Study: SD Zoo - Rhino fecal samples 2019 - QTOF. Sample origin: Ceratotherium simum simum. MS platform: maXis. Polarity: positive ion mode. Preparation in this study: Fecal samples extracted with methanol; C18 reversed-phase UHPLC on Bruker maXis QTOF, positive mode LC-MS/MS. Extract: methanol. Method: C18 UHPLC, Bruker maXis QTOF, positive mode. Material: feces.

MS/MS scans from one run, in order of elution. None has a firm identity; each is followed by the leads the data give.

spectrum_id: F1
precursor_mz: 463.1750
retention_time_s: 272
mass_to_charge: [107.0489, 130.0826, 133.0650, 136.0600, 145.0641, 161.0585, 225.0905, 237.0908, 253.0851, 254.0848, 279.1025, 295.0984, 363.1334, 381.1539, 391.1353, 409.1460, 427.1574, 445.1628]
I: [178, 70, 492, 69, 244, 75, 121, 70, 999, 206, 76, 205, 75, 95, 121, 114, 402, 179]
Mass differences fit H2O to 445.1628. Fragments with one fitting formula: 107.0489 C7H7O+.

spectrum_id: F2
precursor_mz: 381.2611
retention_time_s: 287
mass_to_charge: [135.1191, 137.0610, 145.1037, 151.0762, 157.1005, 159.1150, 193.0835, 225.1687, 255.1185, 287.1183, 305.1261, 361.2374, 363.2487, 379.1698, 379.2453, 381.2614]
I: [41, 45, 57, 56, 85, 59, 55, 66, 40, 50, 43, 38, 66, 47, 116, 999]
Best ion formula, uncertain: C20H38NaO5+.

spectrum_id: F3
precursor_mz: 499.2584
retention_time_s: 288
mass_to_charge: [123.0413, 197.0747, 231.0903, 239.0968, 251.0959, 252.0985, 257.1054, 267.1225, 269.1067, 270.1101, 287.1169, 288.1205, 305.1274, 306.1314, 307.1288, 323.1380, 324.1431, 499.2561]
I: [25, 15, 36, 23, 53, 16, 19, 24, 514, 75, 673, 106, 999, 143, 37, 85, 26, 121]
Ranked ion formulas (unconfirmed): C23H39N4O6S+ 0.09.

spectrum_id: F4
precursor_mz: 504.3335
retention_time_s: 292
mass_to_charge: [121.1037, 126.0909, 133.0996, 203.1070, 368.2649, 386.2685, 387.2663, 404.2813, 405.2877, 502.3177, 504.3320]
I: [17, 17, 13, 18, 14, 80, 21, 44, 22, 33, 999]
Best ion formula, uncertain: C29H46NO6+.
Peaks:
126.0909 C7H12NO+
203.1070 C13H15O2+
386.2685 C24H36NO3+
387.2663 C28H35O+
405.2877 C24H39NO4+•
504.3320 precursor

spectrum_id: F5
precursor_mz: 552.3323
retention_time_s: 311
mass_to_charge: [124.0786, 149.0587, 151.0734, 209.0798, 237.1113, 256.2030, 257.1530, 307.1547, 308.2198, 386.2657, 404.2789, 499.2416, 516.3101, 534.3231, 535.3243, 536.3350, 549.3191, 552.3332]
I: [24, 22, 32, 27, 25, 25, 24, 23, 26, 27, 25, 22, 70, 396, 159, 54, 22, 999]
Best ion formula, uncertain: C33H46NO6+.
Peaks:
149.0587 C9H9O2+
209.0798 C11H13O4+
237.1113 C13H17O4+
257.1530 C17H21O2+
307.1547 C17H23O5+
404.2789 C24H38NO4+
516.3101 C33H42NO4+ loss of 2 H2O
534.3231 C33H44NO5+ loss of H2O
552.3332 precursor

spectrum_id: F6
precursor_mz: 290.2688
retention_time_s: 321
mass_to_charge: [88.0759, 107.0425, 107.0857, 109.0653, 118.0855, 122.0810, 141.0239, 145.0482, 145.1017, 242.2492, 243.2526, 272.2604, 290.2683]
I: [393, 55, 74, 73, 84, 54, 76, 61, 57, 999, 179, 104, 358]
The ion is C16H36NO3+. A better scan would help confirm this.

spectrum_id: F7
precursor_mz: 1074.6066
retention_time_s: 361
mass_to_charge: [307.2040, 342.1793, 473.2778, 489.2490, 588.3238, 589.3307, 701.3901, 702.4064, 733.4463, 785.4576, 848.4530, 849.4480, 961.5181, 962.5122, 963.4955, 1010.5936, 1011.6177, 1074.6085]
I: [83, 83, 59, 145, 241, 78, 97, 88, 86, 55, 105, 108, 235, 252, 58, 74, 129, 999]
Likely formula C56H83N9O10S ([M+H]+, ion C56H84N9O10S+).
Candidates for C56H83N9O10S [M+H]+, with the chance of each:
CCC(C)C1N=C(O)C(CC(C)C)N=C(O)C(CC[S+](C)[O-])N=C(O)C(C(C)CC)N=C(O)C(C(C)C)N=C(O)C(Cc2ccccc2)N=C(O)C(Cc2ccccc2)N=C(O)C2CCCN2C(=O)C2CCCN2C1=O 0.49
Cyclolinopeptide C, CCC(C)C1NC(=O)C(CC[S+](C)[O-])NC(=O)C(C(C)CC)NC(=O)C(C(C)C)NC(=O)C(Cc2ccccc2)NC(=O)C(Cc2ccccc2)NC(=O)C2CCCN2C(=O)C2CCCN2C(=O)C(C(C)CC)NC1=O 0.05
none of these 0.46
Peaks:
961.5181 C50H73N8O9S+
1010.5936 C56H80N7O10+ loss of H4N2S
1011.6177 C55H81N9O9+•
1074.6085 precursor

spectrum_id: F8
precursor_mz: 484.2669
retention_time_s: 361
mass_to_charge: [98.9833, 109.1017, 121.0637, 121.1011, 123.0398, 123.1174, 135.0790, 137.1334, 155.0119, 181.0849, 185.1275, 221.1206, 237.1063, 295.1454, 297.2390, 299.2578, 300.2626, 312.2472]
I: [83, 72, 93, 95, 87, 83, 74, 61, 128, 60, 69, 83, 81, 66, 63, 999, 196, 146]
Best ion formula, uncertain: C21H43NO9P+. Class: Glycerophospholipids. A better scan would help confirm this.
Peaks:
98.9833 H4O4P+
109.1017 C8H13+
121.0637 C8H9O+
121.1011 C9H13+
123.1174 C9H15+
181.0849 C10H13O3+
299.2578 C18H35O3+

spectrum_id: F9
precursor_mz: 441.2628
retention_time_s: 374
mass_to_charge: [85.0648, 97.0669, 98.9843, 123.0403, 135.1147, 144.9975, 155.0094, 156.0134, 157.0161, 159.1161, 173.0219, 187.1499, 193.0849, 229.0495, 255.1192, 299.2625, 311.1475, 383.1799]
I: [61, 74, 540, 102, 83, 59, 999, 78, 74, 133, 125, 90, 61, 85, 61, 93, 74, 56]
Best ion formula, uncertain: C20H42O8P+.
Peaks:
85.0648 C5H9O+
98.9843 H4O4P+
155.0094 C3H8O5P+
159.1161 C12H15+
193.0849 C11H13O3+

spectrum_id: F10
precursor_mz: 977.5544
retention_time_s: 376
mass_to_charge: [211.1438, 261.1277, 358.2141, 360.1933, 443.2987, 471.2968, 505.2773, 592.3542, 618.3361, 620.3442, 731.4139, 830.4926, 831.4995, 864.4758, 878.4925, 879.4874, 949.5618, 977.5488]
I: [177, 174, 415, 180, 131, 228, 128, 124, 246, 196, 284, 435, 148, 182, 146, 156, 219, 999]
[M+H]+ of C51H76N8O9S; a weak lead is Cyclolinopeptide E, CCC(C)C1NC(=O)C(Cc2ccccc2)NC(=O)C(C(C)CC)NC(=O)C2CCCN2C(=O)C(Cc2ccccc2)NC(=O)C(C(C)C)NC(=O)C(C(C)CC)NC(=O)C(CC[S+](C)[O-])NC1=O or something close to it. Class: Carboxylic acids and derivatives.
Candidates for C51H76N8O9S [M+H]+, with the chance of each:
CCC(C)C1N=C(O)C(Cc2ccccc2)N=C(O)C(CC(C)C)N=C(O)C2CCCN2C(=O)C(Cc2ccccc2)N=C(O)C(C(C)C)N=C(O)C(CC(C)C)N=C(O)C(CC[S+](C)[O-])N=C1O 0.30
Cyclolinopeptide E, CCC(C)C1NC(=O)C(Cc2ccccc2)NC(=O)C(C(C)CC)NC(=O)C2CCCN2C(=O)C(Cc2ccccc2)NC(=O)C(C(C)C)NC(=O)C(C(C)CC)NC(=O)C(CC[S+](C)[O-])NC1=O 0.10
none of these 0.60
Peaks:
261.1277 C19H17O+
878.4925 C47H70N6O8S+•
977.5488 precursor

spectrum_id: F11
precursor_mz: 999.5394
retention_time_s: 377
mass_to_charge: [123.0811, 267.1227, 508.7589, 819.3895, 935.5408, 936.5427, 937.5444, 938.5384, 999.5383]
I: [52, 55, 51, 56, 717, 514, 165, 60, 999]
Likely formula C51H76N8O9S ([M+Na]+, ion C51H76N8NaO9S+). Class: Carboxylic acids and derivatives.
Candidates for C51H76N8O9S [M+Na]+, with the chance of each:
CCC(C)C1N=C(O)C(Cc2ccccc2)N=C(O)C(CC(C)C)N=C(O)C2CCCN2C(=O)C(Cc2ccccc2)N=C(O)C(C(C)C)N=C(O)C(CC(C)C)N=C(O)C(CC[S+](C)[O-])N=C1O 0.43
Cyclolinopeptide E, CCC(C)C1NC(=O)C(Cc2ccccc2)NC(=O)C(C(C)CC)NC(=O)C2CCCN2C(=O)C(Cc2ccccc2)NC(=O)C(C(C)C)NC(=O)C(C(C)CC)NC(=O)C(CC[S+](C)[O-])NC1=O 0.10
none of these 0.47
Peaks:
123.0811 C8H11O+
936.5427 C50H73N8NaO8+•
999.5383 precursor

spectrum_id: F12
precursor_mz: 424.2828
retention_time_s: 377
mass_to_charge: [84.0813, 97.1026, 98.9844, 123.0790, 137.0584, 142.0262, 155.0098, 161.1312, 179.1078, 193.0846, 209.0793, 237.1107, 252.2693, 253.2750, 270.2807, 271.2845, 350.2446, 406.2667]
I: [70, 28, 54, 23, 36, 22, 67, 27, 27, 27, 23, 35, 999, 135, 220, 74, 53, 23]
Likely formula C20H42NO6P ([M+H]+, ion C20H43NO6P+). Class: Glycerophospholipids.
Peaks:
84.0813 C5H10N+
98.9844 H4O4P+
155.0098 C3H8O5P+
252.2693 C17H34N+
350.2446 C17H37NO4P+ loss of C3H6O2

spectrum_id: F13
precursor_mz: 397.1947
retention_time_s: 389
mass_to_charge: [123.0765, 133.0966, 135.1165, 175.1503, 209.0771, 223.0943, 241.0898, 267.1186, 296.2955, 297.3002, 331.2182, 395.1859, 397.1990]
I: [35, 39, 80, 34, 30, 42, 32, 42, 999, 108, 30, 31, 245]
Best ion formula, uncertain: C20H27F6O+. A better scan would help confirm this. Much of the strong signal is not assigned to this ion.

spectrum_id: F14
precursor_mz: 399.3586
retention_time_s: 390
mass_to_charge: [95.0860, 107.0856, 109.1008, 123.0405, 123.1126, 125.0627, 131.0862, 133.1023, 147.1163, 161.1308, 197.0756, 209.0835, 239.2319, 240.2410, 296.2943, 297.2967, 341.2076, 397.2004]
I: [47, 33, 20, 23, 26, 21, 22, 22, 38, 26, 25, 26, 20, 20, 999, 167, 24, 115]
[M+H]+ of C23H46N2O3; probably pendecamaine, CCCCCCCCCCCCCCCC(=O)NCCC[N+](C)(C)CC(=O)[O-] or a near isomer.
Candidates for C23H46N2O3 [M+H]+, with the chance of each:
pendecamaine, CCCCCCCCCCCCCCCC(=O)NCCC[N+](C)(C)CC(=O)[O-] 0.76
none of these 0.24
Peaks:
95.0860 C7H11+
296.2943 C19H38NO+

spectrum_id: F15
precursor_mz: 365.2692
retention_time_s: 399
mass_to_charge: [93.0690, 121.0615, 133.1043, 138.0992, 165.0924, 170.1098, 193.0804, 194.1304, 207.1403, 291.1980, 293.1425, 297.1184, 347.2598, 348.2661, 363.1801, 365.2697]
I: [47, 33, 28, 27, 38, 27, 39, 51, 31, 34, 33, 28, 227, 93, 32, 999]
The ion is C22H37O4+. A better scan would help confirm this.

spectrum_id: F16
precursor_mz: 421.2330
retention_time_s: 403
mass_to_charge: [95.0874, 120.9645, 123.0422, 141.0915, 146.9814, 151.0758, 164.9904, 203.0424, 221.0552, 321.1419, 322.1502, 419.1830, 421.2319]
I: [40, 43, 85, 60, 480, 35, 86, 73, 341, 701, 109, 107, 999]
Likely formula C18H39O7P ([M+Na]+, ion C18H39NaO7P+). Class: Organic phosphoric acids and derivatives.
Candidates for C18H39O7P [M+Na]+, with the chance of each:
Tri(butoxyethyl)phosphate, CCCCOCCOP(=O)(OCCOCCCC)OCCOCCCC 0.17
none of these 0.83
Peaks:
141.0915 C8H13O2+
146.9814 C2H5NaO4P+
151.0758 C9H11O2+
221.0552 C6H15NaO5P+
421.2319 precursor

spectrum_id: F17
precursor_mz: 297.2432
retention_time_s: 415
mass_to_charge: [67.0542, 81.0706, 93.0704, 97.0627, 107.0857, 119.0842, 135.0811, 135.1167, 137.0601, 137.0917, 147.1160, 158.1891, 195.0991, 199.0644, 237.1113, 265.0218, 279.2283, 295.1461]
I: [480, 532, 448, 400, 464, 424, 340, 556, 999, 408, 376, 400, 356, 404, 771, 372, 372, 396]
The ion is C18H33O3+.

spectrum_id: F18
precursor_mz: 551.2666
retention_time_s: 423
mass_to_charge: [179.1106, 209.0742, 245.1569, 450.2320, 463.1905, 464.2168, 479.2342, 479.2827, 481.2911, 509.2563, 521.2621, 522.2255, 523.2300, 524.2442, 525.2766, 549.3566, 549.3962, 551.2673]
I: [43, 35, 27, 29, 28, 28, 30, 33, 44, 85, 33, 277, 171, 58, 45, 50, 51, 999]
Best ion formula, uncertain: C33H35N4O4+. A better scan would help confirm this.

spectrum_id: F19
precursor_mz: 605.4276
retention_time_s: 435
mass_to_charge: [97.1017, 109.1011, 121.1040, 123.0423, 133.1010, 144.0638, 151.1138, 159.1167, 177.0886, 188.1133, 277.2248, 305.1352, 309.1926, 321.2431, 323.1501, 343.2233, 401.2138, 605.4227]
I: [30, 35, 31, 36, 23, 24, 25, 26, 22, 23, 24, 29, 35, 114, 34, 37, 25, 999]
Fragments with one fitting formula: 159.1167 C12H15+, 133.1010 C10H13+, 109.1011 C8H13+, 97.1017 C7H13+.

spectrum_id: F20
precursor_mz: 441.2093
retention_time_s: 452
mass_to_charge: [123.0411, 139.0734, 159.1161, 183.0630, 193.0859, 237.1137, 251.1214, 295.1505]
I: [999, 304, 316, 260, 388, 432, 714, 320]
Likely formula C20H34O9 ([M+Na]+, ion C20H34NaO9+). A better scan would help confirm this.
Peaks:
123.0411 C5H8NaO2+
139.0734 C6H12NaO2+
159.1161 C12H15+
183.0630 C7H12NaO4+
193.0859 C11H13O3+
295.1505 C14H24NaO5+

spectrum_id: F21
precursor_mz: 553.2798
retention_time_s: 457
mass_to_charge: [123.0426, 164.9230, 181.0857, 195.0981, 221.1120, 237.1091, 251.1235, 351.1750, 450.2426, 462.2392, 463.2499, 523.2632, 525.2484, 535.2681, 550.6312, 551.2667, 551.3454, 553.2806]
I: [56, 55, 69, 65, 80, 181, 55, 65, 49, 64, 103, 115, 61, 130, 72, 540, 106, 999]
Mass differences fit H2O to 535.2681, C2H4 to 525.2484.

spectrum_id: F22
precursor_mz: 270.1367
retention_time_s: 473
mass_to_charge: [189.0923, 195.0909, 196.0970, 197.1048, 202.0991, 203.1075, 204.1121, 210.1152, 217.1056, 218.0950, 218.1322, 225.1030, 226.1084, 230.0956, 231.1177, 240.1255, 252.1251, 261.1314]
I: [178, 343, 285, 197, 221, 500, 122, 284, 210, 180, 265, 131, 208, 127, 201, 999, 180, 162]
Mass differences fit H2O to 252.1251, CH2O to 240.1255, C2H4O2 to 210.1152.

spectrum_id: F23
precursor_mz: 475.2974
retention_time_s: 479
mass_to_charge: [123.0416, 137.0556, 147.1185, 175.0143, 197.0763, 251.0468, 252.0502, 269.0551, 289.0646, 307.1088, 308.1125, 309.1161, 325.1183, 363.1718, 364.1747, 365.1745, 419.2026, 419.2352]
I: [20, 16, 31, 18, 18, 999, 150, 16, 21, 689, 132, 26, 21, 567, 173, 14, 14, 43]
Likely formula C28H43O4P ([M+H]+, ion C28H44O4P+). Class: Organic phosphoric acids and derivatives.
Candidates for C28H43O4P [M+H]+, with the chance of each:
bis(2,4-ditert-butylphenyl) hydrogen phosphate, CC(C)(C)c1ccc(OP(=O)(O)Oc2ccc(C(C)(C)C)cc2C(C)(C)C)c(C(C)(C)C)c1 0.30
bis(2,6-ditert-butylphenyl) hydrogen phosphate, CC(C)(C)c1cccc(C(C)(C)C)c1OP(=O)(O)Oc1c(C(C)(C)C)cccc1C(C)(C)C 0.07
CC(C)(C)CC(C)(C)c1ccc(OP(=O)(O)Oc2ccc(C(C)(C)CC(C)(C)C)cc2)cc1 0.04
bis(3,5-ditert-butylphenyl) hydrogen phosphate, CC(C)(C)c1cc(OP(=O)(O)Oc2cc(C(C)(C)C)cc(C(C)(C)C)c2)cc(C(C)(C)C)c1 0.03
none of these 0.56
Peaks:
251.0468 C12H12O4P+
307.1088 C16H20O4P+
363.1718 C20H28O4P+
419.2352 C24H36O4P+ loss of C4H8

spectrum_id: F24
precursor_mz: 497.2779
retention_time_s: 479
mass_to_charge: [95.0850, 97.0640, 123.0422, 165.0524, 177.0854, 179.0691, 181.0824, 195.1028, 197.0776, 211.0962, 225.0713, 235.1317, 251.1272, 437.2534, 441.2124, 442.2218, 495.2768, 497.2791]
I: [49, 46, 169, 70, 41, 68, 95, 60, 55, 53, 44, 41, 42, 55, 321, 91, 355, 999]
Best ion formula, uncertain: C24H41N4O5S+. A better scan would help confirm this.

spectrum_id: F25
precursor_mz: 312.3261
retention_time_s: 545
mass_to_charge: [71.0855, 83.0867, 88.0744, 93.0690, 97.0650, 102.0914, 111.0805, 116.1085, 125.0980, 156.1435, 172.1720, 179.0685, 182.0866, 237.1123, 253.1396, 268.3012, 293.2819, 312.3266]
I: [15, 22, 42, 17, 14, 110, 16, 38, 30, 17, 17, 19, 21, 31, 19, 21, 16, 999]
[M+H]+ of C20H41NO; a weak lead is amylamine-C15:0, CCCCCCCCCCCCCCC(=O)NCCCCC or something close to it.
